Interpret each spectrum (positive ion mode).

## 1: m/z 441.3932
55.055; 4 C4H7+ / 57.071; 31 C4H9+ / 59.061; 100 / 71.086; 38 C5H11+ / 85.102; 9 C6H13+ / 88.113; 4 / 91.932; 9 / 94.986; 4 / 101.060; 52 C5H9O2+ / 111.045; 35 C6H7O2+ / 120.875; 4 / 129.055; 41 C6H9O3+ / 147.065; 34 C6H11O4+ / 241.178; 5 / 252.988; 6
-> Likely formula C27H52O4 ([M+H]+, ion C27H53O4+). Likely class: Fatty Acyls. Confidence 0.90. Retention 614 s.
Chance of each structure for C27H52O4 [M+H]+: CCCCCCCCCCCCCOC(=O)CCCCC(=O)OCCCCCCCC (in silico): 14% | none of these: 86%

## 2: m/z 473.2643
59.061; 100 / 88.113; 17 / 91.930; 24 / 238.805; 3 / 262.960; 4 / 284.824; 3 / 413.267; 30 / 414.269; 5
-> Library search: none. Tentative formulas, best first: C26H37N2O6+, score 0.12. Low-mass fragments fit 88.113 C5H14N+, 59.061 C2H7N2+. Retention 616 s.

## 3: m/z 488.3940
52.058; 3 / 57.071; 71 C4H9+ / 59.061; 18 / 73.029; 8 C3H5O2+ / 91.933; 5 / 109.102; 9 C8H13+ / 127.112; 52 C8H15O+ / 177.044; 4 / 259.207; 4 C18H27O+ / 263.090; 4 / 327.253; 100 C19H35O4+ / 328.097; 4 / 328.256; 8 / 354.226; 5
-> Tentative composition C27H54NO6+. Retention 619 s.

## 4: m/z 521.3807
57.071; 14 C4H9+ / 57.929; 1 / 57.932; 4 / 59.061; 7 / 67.055; 1 C5H7+ / 71.086; 4 C5H11+ / 74.097; 5 / 81.071; 1 C6H9+ / 85.102; 1 C6H13+ / 88.113; 3 / 91.929; 2 / 91.935; 1 / 95.086; 2 C7H11+ / 101.089; 1 / 109.102; 1 C8H13+ / 127.112; 11 C8H15O+ / 128.917; 1 / 155.143; 3 C10H19O+ / 179.022; 1 / 220.784; 1 / 268.986; 1 / 327.253; 5 / 342.178; 1 / 349.235; 4 C19H34NaO4+ / 355.285; 12 / 377.267; 6 C21H38NaO4+ / 378.277; 1 / 521.382; 100 C29H54NaO6+ precursor
-> Likely formula C29H54O6 ([M+Na]+, ion C29H54NaO6+). Likely class: Glycerolipids. Confidence 0.98. Retention 620 s.

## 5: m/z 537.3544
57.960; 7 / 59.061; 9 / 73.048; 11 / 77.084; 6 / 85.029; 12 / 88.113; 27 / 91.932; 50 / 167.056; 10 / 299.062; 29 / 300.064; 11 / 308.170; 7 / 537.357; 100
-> Tentative composition C29H54KO6+. Another ion of the same compound would help confirm this. Much of the strong signal is not assigned to this ion. Retention 621 s.

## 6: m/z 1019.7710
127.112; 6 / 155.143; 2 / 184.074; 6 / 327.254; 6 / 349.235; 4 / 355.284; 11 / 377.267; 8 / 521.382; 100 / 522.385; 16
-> Ion formula C58H108NaO12+; adduct and structure open. Much of the strong signal is not assigned to this ion. Retention 624 s.

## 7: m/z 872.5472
86.097; 24 C5H12N+ / 91.933; 2 / 125.000; 10 / 184.074; 100 / 872.550; 11 C47H80NNaO10P+ precursor
-> Tentative composition C47H80NNaO10P+. Another ion of the same compound would help confirm this. Confidence 0.73. Retention 627 s.

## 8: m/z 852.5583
60.082; 2 / 67.055; 13 C5H7+ / 69.071; 3 / 71.086; 4 C5H11+ / 79.055; 2 / 81.071; 11 C6H9+ / 83.086; 2 / 85.102; 2 / 86.097; 26 / 91.055; 2 / 91.928; 4 / 91.934; 11 / 95.086; 4 C7H11+ / 109.102; 3 / 123.117; 3 / 125.001; 11 C2H6O4P+ / 146.982; 2 / 184.074; 100 / 185.078; 10 / 239.239; 3 / 259.077; 2 / 277.789; 2 / 532.122; 2 / 575.504; 54 C37H67O4+ / 576.511; 10 C33H71NO4P+
-> Ion formula C43H83NO13P+; adduct and structure open. Likely class: Glycerophospholipids. This scan alone may not settle the call. Confidence 0.97. Retention 627 s.

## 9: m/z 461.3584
57.071; 65 C4H9+ / 59.061; 97 / 71.086; 83 C5H11+ / 73.048; 5 / 85.102; 100 C6H13+ / 91.932; 40 / 99.118; 7 C7H15+ / 102.128; 31 / 106.092; 4 / 149.024; 86 C8H5O3+ / 167.057; 5 / 200.193; 4 / 313.013; 4
-> Tentatively CC(C)CCCCCCCCOC(=O)c1ccccc1C(=O)OCCCCCCCC(C)C or a related isomer (C29H48O4, [M+H]+). Likely class: Benzene and substituted derivatives. Confidence 0.51. Retention 628 s.
Chance of each structure for C29H48O4 [M+H]+: CC(C)CCCCCCCCOC(=O)c1ccccc1C(=O)OCCCCCCCC(C)C: 10% | 1-O-decyl 2-O-undecyl benzene-1,2-dicarboxylate, CCCCCCCCCCCOC(=O)c1ccccc1C(=O)OCCCCCCCCCC: 8% | CC(C)CCCCCCCCCCOC(=O)c1ccccc1C(=O)OCCCCCC(C)C: 5% | 1-O-decyl 2-O-(9-methyldecyl) benzene-1,2-dicarboxylate, CCCCCCCCCCOC(=O)c1ccccc1C(=O)OCCCCCCCCC(C)C: 4% | 2-O-(8-methylnonyl) 1-O-undecyl benzene-1,2-dicarboxylate, CCCCCCCCCCCOC(=O)c1ccccc1C(=O)OCCCCCCCC(C)C: 3% | none of these: 70%

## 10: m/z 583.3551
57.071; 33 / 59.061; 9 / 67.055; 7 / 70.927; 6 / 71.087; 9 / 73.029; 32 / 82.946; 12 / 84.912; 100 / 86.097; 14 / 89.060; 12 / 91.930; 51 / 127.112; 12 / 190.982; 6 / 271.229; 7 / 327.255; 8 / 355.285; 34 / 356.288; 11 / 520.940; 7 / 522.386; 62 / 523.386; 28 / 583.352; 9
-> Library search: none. No confident formula. Low-mass fragments fit 89.060 C4H9O2+, 86.097 C5H12N+, 73.029 C3H5O2+, 71.087 C5H11+, 67.055 C5H7+, 59.061 C2H7N2+, 57.071 C4H9+. Retention 629 s.

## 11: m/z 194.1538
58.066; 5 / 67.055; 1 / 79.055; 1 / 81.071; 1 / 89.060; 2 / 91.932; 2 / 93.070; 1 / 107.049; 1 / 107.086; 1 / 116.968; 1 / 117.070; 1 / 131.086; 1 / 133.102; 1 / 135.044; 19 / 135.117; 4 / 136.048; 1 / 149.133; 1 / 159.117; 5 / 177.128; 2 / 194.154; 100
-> Likely formula C12H19NO ([M+H]+, ion C12H20NO+). Retention 630 s.

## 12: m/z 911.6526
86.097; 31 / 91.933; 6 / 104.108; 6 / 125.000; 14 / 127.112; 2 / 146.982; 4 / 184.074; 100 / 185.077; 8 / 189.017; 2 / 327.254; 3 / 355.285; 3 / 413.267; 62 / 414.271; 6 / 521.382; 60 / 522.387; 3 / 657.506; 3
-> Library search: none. No confident formula. Low-mass fragments fit 104.108 C5H14NO+, 86.097 C5H12N+. Retention 634 s.

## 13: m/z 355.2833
57.071; 18 C4H9+ / 59.050; 23 C3H7O+ / 67.055; 3 / 71.086; 7 C5H11+ / 81.071; 5 C6H9+ / 85.102; 5 C6H13+ / 87.045; 12 C4H7O2+ / 89.060; 3 / 95.086; 5 C7H11+ / 101.097; 3 / 103.076; 100 C5H11O2+ / 104.079; 10 / 119.071; 4 / 127.112; 8 C8H15O+ / 155.144; 4 C10H19O+ / 163.133; 2 / 175.133; 6 C9H19O3+ / 355.284; 24 C21H39O4+ precursor
-> Ion formula C21H39O4+; adduct and structure open. This scan alone may not settle the call. Confidence 0.96. Retention 634 s.

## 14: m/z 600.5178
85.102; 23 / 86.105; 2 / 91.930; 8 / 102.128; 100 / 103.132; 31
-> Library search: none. No confident formula. Low-mass fragments fit 102.128 C6H16N+, 85.102 C6H13+. Retention 637 s.

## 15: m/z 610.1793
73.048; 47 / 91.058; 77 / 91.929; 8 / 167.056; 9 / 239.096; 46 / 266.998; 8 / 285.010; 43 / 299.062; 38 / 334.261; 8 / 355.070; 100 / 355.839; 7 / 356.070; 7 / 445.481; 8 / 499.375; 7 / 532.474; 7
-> Reads as siloxane background ion. Confidence 0.95. Retention 637 s.

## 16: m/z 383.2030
57.975; 1 / 59.050; 3 C3H7O+ / 59.061; 4 / 70.984; 2 / 81.071; 14 C6H9+ / 83.086; 2 C6H11+ / 87.045; 3 C4H7O2+ / 91.927; 3 / 91.933; 9 / 95.086; 3 C7H11+ / 99.027; 2 / 103.076; 21 C5H11O2+ / 107.049; 3 C7H7O+ / 135.117; 2 C10H15+ / 235.155; 2 C11H23O5+ / 267.121; 3 C12H20NaO5+ / 281.135; 3 / 320.214; 2 / 327.141; 7 C14H24NaO7+ loss of C4H8 / 383.204; 100 C18H32NaO7+ precursor
-> Tentatively Tributyl citrate, CCCCOC(=O)CC(O)(CC(=O)OCCCC)C(=O)OCCCC (C18H32O7, [M+Na]+). Another ion of the same compound would help confirm this. Confidence 0.63. Retention 638 s.

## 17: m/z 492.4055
59.061; 14 / 85.102; 13 C6H13+ / 88.113; 6 C5H14N+ / 91.930; 9 / 102.128; 100 C6H16N+
-> Tentative composition C30H54NO4+. Confidence 0.65. Retention 638 s.

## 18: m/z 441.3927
57.071; 36 C4H9+ / 58.995; 6 / 59.019; 5 / 59.061; 100 / 69.071; 7 C5H9+ / 71.086; 53 C5H11+ / 83.050; 12 C5H7O+ / 85.102; 12 C6H13+ / 88.112; 6 / 91.932; 9 / 95.053; 6 / 101.060; 43 C5H9O2+ / 111.045; 47 C6H7O2+ / 129.055; 64 C6H9O3+ / 147.055; 7 / 147.065; 45 C6H11O4+ / 214.802; 6 / 241.181; 12 C14H25O3+ / 291.144; 7 / 300.882; 7 / 434.313; 8
-> Likely formula C27H52O4 ([M+H]+, ion C27H53O4+). Likely class: Fatty Acyls. Confidence 0.89. Retention 640 s.
Chance of each structure for C27H52O4 [M+H]+: CCCCCCCCCCCCCOC(=O)CCCCC(=O)OCCCCCCCC (in silico): 14% | none of these: 86%

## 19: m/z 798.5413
59.050; 2 / 59.061; 10 / 60.082; 4 C3H10N+ / 86.097; 19 C5H12N+ / 91.934; 7 / 125.000; 11 / 184.074; 100 / 185.077; 6 / 798.551; 11 C42H82KNO8P+ precursor
-> Tentative composition C42H82KNO8P+. Another ion of the same compound would help confirm this. Confidence 0.66. Retention 642 s.

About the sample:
Species: Homo sapiens
Mass spectrometer: Q-Exactive
Preparation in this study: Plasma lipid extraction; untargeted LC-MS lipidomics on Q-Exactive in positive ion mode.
Clinical group: early-stage lung cancer
Material: plasma
Method: positive mode LC-MS, Q-Exactive
Title: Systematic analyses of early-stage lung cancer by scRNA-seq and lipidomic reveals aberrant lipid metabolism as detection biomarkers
